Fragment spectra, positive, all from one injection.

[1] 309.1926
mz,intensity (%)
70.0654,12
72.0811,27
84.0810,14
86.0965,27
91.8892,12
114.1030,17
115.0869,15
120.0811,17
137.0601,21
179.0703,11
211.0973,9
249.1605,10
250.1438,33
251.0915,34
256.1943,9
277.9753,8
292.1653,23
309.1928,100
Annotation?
C15H25N4O3+; most likely C15H24N4O3 as [M+H]+. No structure assigned. Confidence 0.89. Observed at 94 s.
Peak formulas, by exact mass: 70.0654 = C4H8N+; 72.0811 = C4H10N+; 84.0810 = C5H10N+; 86.0965 = C5H12N+; 114.1030 = C5H12N3+ (C10H13NO3 lost); 115.0869 = C5H11N2O+ (C10H14N2O2 lost); 120.0811 = C8H10N+ (C7H15N3O3 lost); 137.0601 = C8H9O2+ (C7H16N4O lost); 179.0703 = C10H11O3+ (C5H14N4 lost); 211.0973 = C12H11N4+ (C3H14O3 lost); 249.1605 = C14H21N2O2+ (CH4N2O lost); 250.1438 = C14H20NO3+ (CH5N3 lost); 292.1653 = C15H22N3O3+ (NH3 lost); 309.1928 = C15H25N4O3+ precursor
Possible structures for C15H24N4O3 [M+H]+ (probability): COc1cc(CCC(=O)NCCCCNC(=N)N)ccc1O (in silico), p=0.11; COc1ccc(CCC(=O)NCCCCNC(=N)N)cc1O (in silico), p=0.08; something else, p=0.81

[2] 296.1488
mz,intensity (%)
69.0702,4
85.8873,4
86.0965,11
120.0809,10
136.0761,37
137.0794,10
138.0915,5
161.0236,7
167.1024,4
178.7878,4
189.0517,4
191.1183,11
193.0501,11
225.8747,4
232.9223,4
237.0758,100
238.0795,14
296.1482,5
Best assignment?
Mass differences fit C3H9N to 237.0758. Low-mass fragments fit 136.0761 C8H10NO+, 120.0809 C8H10N+, 86.0965 C5H12N+. Commonly read as 136.0761 (tyrosine immonium), though other structures fit. Ranked ion formulas (unconfirmed): C15H22NO5+ (score 0.29, explains 57%). Observed at 102 s.

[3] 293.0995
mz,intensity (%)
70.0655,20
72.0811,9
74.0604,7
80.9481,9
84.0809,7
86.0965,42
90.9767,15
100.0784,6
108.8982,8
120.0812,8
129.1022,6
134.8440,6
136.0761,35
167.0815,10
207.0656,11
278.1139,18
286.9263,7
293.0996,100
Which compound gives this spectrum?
Low-mass fragments fit 167.0815 C8H11N2O2+, 136.0761 C8H10NO+, 129.1022 C6H13N2O+, 120.0812 C8H10N+, 86.0965 C5H12N+, 84.0809 C5H10N+, 74.0604 C3H8NO+, 72.0811 C4H10N+, 70.0655 C4H8N+. Commonly read as 136.0761 (tyrosine immonium), 120.0812 (phenylalanine immonium), 86.0965 (leucine or isoleucine immonium), though other structures fit. Ranked ion formulas (unconfirmed): C11H13N6O4+ (score 0.36, explains 55%). Observed at 107 s.

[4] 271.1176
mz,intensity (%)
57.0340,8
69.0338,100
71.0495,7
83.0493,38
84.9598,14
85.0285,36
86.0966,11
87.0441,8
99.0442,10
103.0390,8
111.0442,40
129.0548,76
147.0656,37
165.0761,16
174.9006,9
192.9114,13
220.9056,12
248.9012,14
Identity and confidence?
Low-mass fragments fit 165.0761 C6H13O5+, 147.0656 C6H11O4+, 129.0548 C6H9O3+, 111.0442 C6H7O2+, 103.0390 C4H7O3+, 99.0442 C5H7O2+, 87.0441 C4H7O2+, 86.0966 C5H12N+, 85.0285 C4H5O2+, 83.0493 C5H7O+, 71.0495 C4H7O+, 69.0338 C4H5O+, 57.0340 C3H5O+. Observed at 110 s.

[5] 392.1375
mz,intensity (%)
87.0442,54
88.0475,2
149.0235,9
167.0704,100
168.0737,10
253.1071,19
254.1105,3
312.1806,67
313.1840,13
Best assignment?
Mass differences fit SO3 to 312.1806. Ranked ion formulas (unconfirmed): C16H26NO8S+ (score 0.57, explains 76%). If C16H26NO8S+: fragment formulas: 312.1806 C16H26NO5+, 253.1071 C13H17O5+, 167.0704 C9H11O3+, 149.0235 C8H5O3+, 87.0442 C4H7O2+. Observed at 111 s.

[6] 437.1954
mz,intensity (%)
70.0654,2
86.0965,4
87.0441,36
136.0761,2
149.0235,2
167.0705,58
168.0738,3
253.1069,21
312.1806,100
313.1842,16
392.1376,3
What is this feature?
Ranked ion formulas (unconfirmed): C18H33N2O8S+ (score 0.55, explains 89%). If C18H33N2O8S+: peaks explained: 312.1806 C16H26NO5+, 253.1069 C13H17O5+, 167.0705 C9H11O3+, 87.0441 C4H7O2+. Observed at 111 s.

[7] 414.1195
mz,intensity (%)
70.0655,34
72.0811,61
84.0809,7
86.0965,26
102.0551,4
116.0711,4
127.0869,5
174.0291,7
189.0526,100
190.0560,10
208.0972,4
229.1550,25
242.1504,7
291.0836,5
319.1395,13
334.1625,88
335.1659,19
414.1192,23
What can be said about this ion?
Mass differences fit SO3 to 334.1625. Low-mass fragments fit 127.0869 C6H11N2O+, 86.0965 C5H12N+, 84.0809 C5H10N+, 72.0811 C4H10N+, 70.0655 C4H8N+. Commonly read as 86.0965 (leucine or isoleucine immonium), 70.0655 (proline immonium), though other structures fit. Observed at 114 s.

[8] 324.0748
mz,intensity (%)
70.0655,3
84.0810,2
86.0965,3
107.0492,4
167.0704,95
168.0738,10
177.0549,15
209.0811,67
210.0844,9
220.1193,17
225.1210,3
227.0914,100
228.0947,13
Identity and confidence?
Ranked ion formulas (unconfirmed): C11H18NO8S+ (score 0.15, explains 55%). Observed at 118 s.

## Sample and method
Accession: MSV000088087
